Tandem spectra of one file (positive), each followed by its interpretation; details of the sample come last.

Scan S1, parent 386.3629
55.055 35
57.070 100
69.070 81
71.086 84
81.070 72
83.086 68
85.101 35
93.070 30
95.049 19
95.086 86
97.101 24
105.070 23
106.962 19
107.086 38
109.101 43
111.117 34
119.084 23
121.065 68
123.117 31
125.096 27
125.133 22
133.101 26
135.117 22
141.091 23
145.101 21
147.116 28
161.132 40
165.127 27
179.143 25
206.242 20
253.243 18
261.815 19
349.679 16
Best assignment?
Low-mass fragments fit 161.132 C12H17+, 141.091 C8H13O2+, 125.133 C9H17+, 123.117 C9H15+, 121.065 C8H9O+, 111.117 C8H15+, 109.101 C8H13+, 107.086 C8H11+, 105.070 C8H9+, 97.101 C7H13+, 95.086 C7H11+, 95.049 C6H7O+, 93.070 C7H9+, 85.101 C6H13+, 83.086 C6H11+, 81.070 C6H9+, 71.086 C5H11+, 69.070 C5H9+, 57.070 C4H9+, 55.055 C4H7+. No formula scored well. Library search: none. It comes off at 6.4 min.

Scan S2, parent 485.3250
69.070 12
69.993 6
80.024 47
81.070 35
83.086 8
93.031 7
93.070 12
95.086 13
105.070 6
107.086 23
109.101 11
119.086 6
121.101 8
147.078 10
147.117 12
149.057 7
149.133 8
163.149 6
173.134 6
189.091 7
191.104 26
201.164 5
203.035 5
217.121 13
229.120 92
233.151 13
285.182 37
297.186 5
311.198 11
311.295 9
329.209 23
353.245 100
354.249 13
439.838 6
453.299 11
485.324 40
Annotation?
Low-mass fragments fit 163.149 C12H19+, 149.133 C11H17+, 147.117 C11H15+, 119.086 C9H11+, 109.101 C8H13+, 107.086 C8H11+, 105.070 C8H9+, 95.086 C7H11+, 93.070 C7H9+, 83.086 C6H11+, 81.070 C6H9+, 69.070 C5H9+. No formula scored well. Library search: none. It comes off at 6.7 min.

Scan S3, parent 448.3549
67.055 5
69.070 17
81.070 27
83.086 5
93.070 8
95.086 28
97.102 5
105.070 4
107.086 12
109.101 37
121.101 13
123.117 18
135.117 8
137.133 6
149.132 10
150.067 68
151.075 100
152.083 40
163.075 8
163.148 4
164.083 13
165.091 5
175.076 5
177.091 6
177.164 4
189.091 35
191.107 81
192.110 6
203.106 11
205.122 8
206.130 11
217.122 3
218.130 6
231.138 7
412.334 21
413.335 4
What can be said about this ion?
Low-mass fragments fit 149.132 C11H17+, 137.133 C10H17+, 123.117 C9H15+, 109.101 C8H13+, 107.086 C8H11+, 97.102 C7H13+, 95.086 C7H11+, 93.070 C7H9+, 83.086 C6H11+, 81.070 C6H9+, 69.070 C5H9+, 67.055 C5H7+. No formula scored well. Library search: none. It comes off at 6.9 min.

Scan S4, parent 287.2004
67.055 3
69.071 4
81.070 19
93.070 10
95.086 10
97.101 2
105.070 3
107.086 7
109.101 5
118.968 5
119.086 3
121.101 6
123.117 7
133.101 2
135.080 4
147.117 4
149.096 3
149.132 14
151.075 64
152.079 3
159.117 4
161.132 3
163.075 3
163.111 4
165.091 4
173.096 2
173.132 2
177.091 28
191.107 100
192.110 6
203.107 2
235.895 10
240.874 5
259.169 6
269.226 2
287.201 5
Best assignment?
Low-mass fragments fit 149.132 C11H17+, 123.117 C9H15+, 107.086 C8H11+, 95.086 C7H11+, 93.070 C7H9+, 81.070 C6H9+. No formula scored well. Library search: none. It comes off at 6.9 min.

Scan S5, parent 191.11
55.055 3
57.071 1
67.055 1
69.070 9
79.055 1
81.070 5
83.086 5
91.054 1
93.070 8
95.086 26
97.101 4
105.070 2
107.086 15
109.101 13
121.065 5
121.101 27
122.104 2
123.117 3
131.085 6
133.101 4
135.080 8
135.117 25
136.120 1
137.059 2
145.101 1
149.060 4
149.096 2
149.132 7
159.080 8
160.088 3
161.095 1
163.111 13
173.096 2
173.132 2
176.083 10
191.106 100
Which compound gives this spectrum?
Low-mass fragments fit 97.101 C7H13+, 83.086 C6H11+, 69.070 C5H9+, 57.071 C4H9+, 55.055 C4H7+. No formula scored well. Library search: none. It comes off at 7.0 min.

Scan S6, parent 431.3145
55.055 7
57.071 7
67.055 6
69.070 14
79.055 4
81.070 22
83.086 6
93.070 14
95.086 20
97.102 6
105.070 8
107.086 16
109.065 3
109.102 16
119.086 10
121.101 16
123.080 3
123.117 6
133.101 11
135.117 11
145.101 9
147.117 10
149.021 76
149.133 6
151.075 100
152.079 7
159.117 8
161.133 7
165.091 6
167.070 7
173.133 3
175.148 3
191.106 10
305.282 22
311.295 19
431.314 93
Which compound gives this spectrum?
Low-mass fragments fit 161.133 C12H17+, 159.117 C12H15+, 149.133 C11H17+, 147.117 C11H15+, 145.101 C11H13+, 123.117 C9H15+, 119.086 C9H11+, 109.102 C8H13+, 107.086 C8H11+, 105.070 C8H9+, 97.102 C7H13+, 95.086 C7H11+, 93.070 C7H9+, 83.086 C6H11+, 81.070 C6H9+, 69.070 C5H9+, 67.055 C5H7+, 57.071 C4H9+, 55.055 C4H7+. No formula scored well. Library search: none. It comes off at 7.0 min.

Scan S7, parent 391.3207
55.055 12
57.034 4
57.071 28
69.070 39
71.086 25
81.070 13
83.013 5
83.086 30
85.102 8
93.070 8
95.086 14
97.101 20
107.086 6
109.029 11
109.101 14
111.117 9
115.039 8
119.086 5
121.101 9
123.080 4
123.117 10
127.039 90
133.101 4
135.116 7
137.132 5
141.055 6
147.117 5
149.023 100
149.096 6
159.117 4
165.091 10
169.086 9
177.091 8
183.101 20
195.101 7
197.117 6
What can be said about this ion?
Low-mass fragments fit 149.096 C10H13O+, 141.055 C7H9O3+, 127.039 C6H7O3+, 123.117 C9H15+, 119.086 C9H11+, 115.039 C5H7O3+, 111.117 C8H15+, 109.101 C8H13+, 109.029 C6H5O2+, 107.086 C8H11+, 97.101 C7H13+, 95.086 C7H11+, 93.070 C7H9+, 85.102 C6H13+, 83.086 C6H11+, 81.070 C6H9+, 71.086 C5H11+, 69.070 C5H9+, 57.071 C4H9+, 55.055 C4H7+. No formula scored well. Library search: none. It comes off at 7.1 min.

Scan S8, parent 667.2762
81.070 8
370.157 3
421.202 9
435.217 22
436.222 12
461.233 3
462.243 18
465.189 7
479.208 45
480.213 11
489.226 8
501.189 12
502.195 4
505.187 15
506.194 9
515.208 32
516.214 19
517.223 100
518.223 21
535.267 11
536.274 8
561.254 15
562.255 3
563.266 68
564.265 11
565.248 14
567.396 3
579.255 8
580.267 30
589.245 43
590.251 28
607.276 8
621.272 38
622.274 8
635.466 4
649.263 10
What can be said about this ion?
Low-mass fragments fit 81.070 C6H9+. No formula scored well. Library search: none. It comes off at 7.3 min.

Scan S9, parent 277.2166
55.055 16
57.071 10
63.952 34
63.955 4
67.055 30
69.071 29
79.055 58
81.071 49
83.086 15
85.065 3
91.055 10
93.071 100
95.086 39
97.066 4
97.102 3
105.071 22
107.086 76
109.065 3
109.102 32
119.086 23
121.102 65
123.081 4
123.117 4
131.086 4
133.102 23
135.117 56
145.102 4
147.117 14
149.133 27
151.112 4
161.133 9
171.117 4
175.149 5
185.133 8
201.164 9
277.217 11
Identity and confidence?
Low-mass fragments fit 161.133 C12H17+, 149.133 C11H17+, 147.117 C11H15+, 119.086 C9H11+, 109.102 C8H13+, 107.086 C8H11+, 105.071 C8H9+, 95.086 C7H11+, 93.071 C7H9+, 91.055 C7H7+, 83.086 C6H11+, 81.071 C6H9+, 79.055 C6H7+. No formula scored well. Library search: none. It comes off at 7.4 min.

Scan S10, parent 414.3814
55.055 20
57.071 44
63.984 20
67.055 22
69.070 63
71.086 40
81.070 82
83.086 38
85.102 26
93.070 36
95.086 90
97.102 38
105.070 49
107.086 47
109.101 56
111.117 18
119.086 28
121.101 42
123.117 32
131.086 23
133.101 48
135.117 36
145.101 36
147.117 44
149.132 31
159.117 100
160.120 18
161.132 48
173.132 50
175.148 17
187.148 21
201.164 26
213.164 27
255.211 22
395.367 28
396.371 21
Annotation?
Low-mass fragments fit 173.132 C13H17+, 161.132 C12H17+, 159.117 C12H15+, 149.132 C11H17+, 147.117 C11H15+, 145.101 C11H13+, 131.086 C10H11+, 123.117 C9H15+, 119.086 C9H11+, 111.117 C8H15+, 109.101 C8H13+, 107.086 C8H11+, 105.070 C8H9+, 97.102 C7H13+, 95.086 C7H11+, 93.070 C7H9+, 85.102 C6H13+, 83.086 C6H11+, 81.070 C6H9+, 71.086 C5H11+, 69.070 C5H9+, 67.055 C5H7+, 57.071 C4H9+, 55.055 C4H7+. No formula scored well. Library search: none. It comes off at 7.4 min.

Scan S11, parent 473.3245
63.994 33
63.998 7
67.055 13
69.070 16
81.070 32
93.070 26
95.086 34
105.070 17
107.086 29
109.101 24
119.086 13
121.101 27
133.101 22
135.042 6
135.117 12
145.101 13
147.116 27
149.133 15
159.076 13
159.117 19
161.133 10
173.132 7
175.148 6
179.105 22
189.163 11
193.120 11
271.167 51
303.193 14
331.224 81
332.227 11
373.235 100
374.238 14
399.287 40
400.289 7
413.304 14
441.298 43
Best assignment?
Low-mass fragments fit 173.132 C13H17+, 161.133 C12H17+, 159.117 C12H15+, 159.076 C6H11N2O3+, 149.133 C11H17+, 145.101 C11H13+, 119.086 C9H11+, 109.101 C8H13+, 107.086 C8H11+, 105.070 C8H9+, 95.086 C7H11+, 93.070 C7H9+, 81.070 C6H9+, 69.070 C5H9+, 67.055 C5H7+. No formula scored well. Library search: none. It comes off at 7.5 min.

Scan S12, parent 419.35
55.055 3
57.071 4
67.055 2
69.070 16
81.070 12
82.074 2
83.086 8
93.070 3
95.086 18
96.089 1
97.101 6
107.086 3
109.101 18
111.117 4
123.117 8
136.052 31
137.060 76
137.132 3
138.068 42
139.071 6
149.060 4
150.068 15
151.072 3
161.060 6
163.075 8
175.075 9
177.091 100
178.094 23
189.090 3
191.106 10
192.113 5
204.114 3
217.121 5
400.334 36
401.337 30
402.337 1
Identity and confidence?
Low-mass fragments fit 123.117 C9H15+, 109.101 C8H13+, 97.101 C7H13+, 95.086 C7H11+, 83.086 C6H11+, 81.070 C6H9+, 69.070 C5H9+. No formula scored well. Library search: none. It comes off at 7.6 min.

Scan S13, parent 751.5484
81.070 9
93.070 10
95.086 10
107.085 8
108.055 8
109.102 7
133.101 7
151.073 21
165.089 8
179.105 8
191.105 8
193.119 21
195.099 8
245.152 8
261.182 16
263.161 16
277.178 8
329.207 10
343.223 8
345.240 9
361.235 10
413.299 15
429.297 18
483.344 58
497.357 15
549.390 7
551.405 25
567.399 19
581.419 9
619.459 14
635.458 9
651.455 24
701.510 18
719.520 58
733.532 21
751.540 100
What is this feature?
Low-mass fragments fit 109.102 C8H13+, 107.085 C8H11+, 95.086 C7H11+, 93.070 C7H9+, 81.070 C6H9+. No formula scored well. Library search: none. It comes off at 7.6 min.

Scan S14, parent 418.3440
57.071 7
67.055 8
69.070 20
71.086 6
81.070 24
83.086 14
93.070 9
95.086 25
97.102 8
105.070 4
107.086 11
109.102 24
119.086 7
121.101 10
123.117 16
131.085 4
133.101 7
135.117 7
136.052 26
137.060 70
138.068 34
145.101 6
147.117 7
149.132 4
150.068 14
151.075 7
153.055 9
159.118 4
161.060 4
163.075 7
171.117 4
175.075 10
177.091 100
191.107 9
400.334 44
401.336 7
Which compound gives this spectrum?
Low-mass fragments fit 153.055 C8H9O3+, 147.117 C11H15+, 145.101 C11H13+, 123.117 C9H15+, 119.086 C9H11+, 109.102 C8H13+, 107.086 C8H11+, 97.102 C7H13+, 95.086 C7H11+, 93.070 C7H9+, 83.086 C6H11+, 81.070 C6H9+, 71.086 C5H11+, 69.070 C5H9+, 67.055 C5H7+, 57.071 C4H9+. No formula scored well. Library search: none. It comes off at 7.6 min.

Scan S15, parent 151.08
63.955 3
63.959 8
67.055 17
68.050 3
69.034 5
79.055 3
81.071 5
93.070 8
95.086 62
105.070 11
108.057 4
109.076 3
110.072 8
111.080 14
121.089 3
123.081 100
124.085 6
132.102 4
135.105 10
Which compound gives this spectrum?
No formula scored well. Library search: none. It comes off at 7.9 min.

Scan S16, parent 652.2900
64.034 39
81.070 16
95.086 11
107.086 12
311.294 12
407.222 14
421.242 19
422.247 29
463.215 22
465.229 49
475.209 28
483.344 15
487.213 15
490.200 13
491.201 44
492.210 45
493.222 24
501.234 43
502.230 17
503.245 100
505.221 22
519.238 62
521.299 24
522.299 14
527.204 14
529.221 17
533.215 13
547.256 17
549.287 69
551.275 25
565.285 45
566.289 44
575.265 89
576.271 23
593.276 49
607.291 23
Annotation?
Low-mass fragments fit 107.086 C8H11+, 95.086 C7H11+, 81.070 C6H9+. No formula scored well. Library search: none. It comes off at 8.1 min.

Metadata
Organism or sample type: Euphorbiaceae
MS platform: Q-Exactive Plus
Preparation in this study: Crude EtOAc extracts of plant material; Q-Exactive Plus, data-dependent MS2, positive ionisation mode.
Setting: New Caledonia
Material: plant crude extract
Method: Q-Exactive Plus, ddMS2, positive mode
Extract: ethyl acetate
Study: New Caledonian Euphorbiaceae part1
Repository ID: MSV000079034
